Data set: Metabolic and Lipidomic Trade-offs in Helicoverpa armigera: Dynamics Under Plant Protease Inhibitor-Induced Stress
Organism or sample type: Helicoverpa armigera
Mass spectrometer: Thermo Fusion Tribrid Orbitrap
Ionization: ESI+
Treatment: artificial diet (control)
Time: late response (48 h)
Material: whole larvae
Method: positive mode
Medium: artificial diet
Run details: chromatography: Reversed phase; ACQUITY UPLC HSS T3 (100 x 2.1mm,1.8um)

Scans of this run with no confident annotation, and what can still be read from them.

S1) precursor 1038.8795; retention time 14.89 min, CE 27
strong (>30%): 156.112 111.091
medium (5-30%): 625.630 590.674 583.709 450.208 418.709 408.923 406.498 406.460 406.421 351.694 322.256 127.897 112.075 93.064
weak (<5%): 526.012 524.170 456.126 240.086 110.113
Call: By mass alone: 156.112 C7H14N3O+, 111.091 C6H11N2+.

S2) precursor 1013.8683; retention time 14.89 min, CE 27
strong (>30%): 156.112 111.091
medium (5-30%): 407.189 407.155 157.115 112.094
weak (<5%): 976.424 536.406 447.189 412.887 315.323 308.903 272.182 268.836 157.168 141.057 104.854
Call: By mass alone: 156.112 C7H14N3O+, 111.091 C6H11N2+.

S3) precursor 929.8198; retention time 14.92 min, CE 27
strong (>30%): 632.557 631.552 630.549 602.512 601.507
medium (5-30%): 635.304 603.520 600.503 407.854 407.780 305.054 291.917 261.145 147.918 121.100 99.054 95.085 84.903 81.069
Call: By mass alone: 121.100 C9H13+, 99.054 C4H7N2O+, 95.085 C7H11+, 81.069 C6H9+.

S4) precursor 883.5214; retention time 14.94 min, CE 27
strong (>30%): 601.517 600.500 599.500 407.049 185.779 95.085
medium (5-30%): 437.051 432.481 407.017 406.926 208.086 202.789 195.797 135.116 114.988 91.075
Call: By mass alone: 135.116 C10H15+, 95.085 C7H11+, 91.075 C4H11O2+.

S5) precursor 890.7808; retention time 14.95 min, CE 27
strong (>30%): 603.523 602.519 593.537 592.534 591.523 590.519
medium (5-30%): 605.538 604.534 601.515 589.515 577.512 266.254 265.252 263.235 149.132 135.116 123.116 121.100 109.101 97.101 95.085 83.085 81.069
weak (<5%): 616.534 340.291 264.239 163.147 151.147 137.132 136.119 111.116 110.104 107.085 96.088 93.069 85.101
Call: Composition C55H104NO7+; not identified further.

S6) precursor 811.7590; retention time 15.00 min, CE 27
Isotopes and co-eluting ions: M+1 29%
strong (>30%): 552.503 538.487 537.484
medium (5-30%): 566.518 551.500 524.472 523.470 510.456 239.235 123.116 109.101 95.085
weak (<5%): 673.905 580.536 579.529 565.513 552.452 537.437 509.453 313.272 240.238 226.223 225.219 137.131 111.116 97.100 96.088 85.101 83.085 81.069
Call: Ion formula probably C50H100NO6+. The selected precursor is its M+1 isotope peak.

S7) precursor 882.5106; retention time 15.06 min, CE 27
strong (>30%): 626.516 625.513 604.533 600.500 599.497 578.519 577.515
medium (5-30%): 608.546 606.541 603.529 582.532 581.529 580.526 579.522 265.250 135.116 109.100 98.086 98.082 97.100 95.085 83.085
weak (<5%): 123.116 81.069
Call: By mass alone: 135.116 C10H15+, 109.100 C8H13+, 97.100 C7H13+, 95.085 C7H11+, 83.085 C6H11+. The spectrum may be mixed.

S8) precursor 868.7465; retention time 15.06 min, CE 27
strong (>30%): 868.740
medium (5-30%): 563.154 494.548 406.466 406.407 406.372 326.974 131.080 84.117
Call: Ion formula probably C56H99O6+. The selected precursor is its M+1 isotope peak.
